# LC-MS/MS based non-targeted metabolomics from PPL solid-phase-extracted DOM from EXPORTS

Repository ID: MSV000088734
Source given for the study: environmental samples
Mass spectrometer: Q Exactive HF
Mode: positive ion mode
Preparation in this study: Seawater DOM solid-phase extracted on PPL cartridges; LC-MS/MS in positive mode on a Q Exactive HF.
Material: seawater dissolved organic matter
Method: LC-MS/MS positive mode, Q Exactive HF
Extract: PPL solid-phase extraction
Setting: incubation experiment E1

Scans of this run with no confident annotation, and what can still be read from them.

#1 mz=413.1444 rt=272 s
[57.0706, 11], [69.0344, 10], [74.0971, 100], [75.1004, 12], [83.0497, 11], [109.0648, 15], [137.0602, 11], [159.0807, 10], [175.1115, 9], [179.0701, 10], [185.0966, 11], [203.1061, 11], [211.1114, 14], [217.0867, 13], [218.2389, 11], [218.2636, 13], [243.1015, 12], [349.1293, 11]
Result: Ion formula probably C19H25O10+.

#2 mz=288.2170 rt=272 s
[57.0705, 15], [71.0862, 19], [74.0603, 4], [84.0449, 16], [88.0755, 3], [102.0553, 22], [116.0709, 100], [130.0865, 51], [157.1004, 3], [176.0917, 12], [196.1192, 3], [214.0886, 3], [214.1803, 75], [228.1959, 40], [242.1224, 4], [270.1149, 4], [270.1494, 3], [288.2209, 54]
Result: Mass differences fit C2H4O2 to 228.1959. Ranked ion formulas (unconfirmed): C15H30NO4+ 0.85. Under C15H30NO4+: fragments: 228.1959 C13H26NO2+, 214.1803 C12H24NO2+, 176.0917 C7H14NO4+, 130.0865 C6H12NO2+, 116.0709 C5H10NO2+, 102.0553 C4H8NO2+, 84.0449 C4H6NO+, 74.0603 C3H8NO+, 71.0862 C5H11+, 57.0705 C4H9+. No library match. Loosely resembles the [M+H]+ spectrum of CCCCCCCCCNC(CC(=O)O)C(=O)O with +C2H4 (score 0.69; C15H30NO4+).

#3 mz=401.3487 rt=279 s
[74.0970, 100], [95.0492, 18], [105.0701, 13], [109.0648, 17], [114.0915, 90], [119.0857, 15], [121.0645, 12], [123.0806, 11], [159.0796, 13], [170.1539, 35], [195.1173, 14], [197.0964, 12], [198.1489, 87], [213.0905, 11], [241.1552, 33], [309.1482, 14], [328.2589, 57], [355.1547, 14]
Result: Small ions: 123.0806 C8H11O+, 119.0857 C9H11+, 114.0915 C6H12NO+, 109.0648 C7H9O+, 105.0701 C8H9+, 95.0492 C6H7O+, 74.0970 C4H12N+. No confident formula. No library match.

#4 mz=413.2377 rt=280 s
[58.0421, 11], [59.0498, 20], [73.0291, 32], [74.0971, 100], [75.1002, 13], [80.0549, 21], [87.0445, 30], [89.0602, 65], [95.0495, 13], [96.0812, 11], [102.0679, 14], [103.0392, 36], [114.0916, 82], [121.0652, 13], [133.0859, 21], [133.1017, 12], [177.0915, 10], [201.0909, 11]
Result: Small ions: 133.1017 C10H13+, 133.0859 C6H13O3+, 121.0652 C8H9O+, 114.0916 C6H12NO+, 103.0392 C4H7O3+, 96.0812 C6H10N+, 95.0495 C6H7O+, 89.0602 C4H9O2+, 87.0445 C4H7O2+, 74.0971 C4H12N+, 73.0291 C3H5O2+, 59.0498 C3H7O+. Often a marker: 133.0859 (polyethylene glycol unit), 89.0602 (polyethylene glycol unit); isomers are possible. No confident formula. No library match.

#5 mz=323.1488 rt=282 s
[59.0499, 80] C3H7O+, [81.0705, 51] C6H9+, [91.0546, 37] C7H7+, [93.0703, 48] C7H9+, [95.0860, 51] C7H11+, [98.0969, 65], [105.0703, 42] C8H9+, [107.0861, 50] C8H11+, [119.0856, 57] C9H11+, [133.1013, 49] C10H13+ loss of C7H10O6, [161.1325, 78] C12H17+ loss of C5H6O6, [171.1165, 38] C13H15+ loss of C4H8O6, [178.1590, 89], [196.1698, 92], [217.1217, 43], [231.1384, 41] C15H19O2+ loss of C2H4O4, [259.1325, 49], [305.2216, 100]
Result: C17H23O6+; most likely C17H22O6 as [M+H]+. No structure assigned.

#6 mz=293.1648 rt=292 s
[107.0857, 8] C8H11+ loss of C11H10N2O, [119.0862, 9] C9H11+ loss of C10H10N2O, [145.1013, 11] C11H13+ loss of C8H8N2O, [159.0802, 9] C11H11O+ loss of C8H10N2, [159.1172, 12] C12H15+ loss of C7H6N2O, [173.0966, 13] C12H13O+ loss of C7H8N2, [173.1319, 10], [187.0750, 9], [187.1120, 15] C13H15O+ loss of C6H6N2, [201.1270, 9], [205.1213, 10], [209.1074, 83] C14H13N2+ loss of C5H8O, [229.1218, 14], [233.1156, 11], [247.1329, 18], [250.1106, 22] C16H14N2O+•, [251.1181, 100] C16H15N2O+ loss of C3H6, [275.1280, 12]
Result: Ion formula probably C19H21N2O+.

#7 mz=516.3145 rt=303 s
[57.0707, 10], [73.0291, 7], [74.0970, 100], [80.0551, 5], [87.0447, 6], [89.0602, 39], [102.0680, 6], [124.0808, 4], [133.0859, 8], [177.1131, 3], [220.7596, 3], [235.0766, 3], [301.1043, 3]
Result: Ranked ion formulas (unconfirmed): C24H47NNaO9+ 0.60; C30H46NO4S+ 0.28. Top candidate: [M+Na]+ of C24H47NO9. Under C24H47NNaO9+: fragments: 133.0859 C6H13O3+, 89.0602 C4H9O2+, 87.0447 C4H7O2+, 74.0970 C4H12N+, 73.0291 C3H5O2+, 57.0707 C4H9+. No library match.

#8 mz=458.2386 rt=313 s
[57.0705, 8] C4H9+, [59.0499, 16] C3H7O+, [73.0289, 3], [74.0970, 100] C4H12N+, [80.0549, 4], [83.0495, 2], [89.0604, 18] C4H9O2+, [95.0493, 3], [117.0915, 4], [133.0859, 4] C6H13O3+, [133.1019, 2], [217.9126, 6], [217.9380, 4], [231.0971, 2], [303.3225, 2]
Result: Ion formula probably C22H36NO9+. Another ion of the same compound would help confirm this.
